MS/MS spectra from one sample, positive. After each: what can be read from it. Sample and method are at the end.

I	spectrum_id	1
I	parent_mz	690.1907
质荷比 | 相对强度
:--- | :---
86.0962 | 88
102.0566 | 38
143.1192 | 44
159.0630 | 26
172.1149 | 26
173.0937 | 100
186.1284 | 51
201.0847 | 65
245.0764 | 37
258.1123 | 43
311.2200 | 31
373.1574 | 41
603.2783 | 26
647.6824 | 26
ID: Small ions: 102.0566 C4H8NO2+, 86.0962 C5H12N+. Possible markers: 86.0962 (leucine or isoleucine immonium). Retention time: 7.3 min.

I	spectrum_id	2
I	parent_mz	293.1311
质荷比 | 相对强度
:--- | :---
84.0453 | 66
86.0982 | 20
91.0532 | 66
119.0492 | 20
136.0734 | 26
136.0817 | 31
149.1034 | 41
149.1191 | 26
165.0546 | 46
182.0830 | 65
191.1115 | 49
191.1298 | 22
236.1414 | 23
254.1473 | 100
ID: Small ions: 86.0982 C5H12N+, 84.0453 C4H6NO+. Possible markers: 86.0982 (leucine or isoleucine immonium), 84.0453 (glutamate or glutamine fragment). Retention time: 6.4 min.

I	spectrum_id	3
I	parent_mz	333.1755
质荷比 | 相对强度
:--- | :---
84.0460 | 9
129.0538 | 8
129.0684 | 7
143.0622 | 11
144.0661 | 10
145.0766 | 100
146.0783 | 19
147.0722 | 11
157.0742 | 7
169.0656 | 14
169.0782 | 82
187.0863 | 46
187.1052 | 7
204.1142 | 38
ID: Small ions: 84.0460 C4H6NO+. Retention time: 6.5 min.
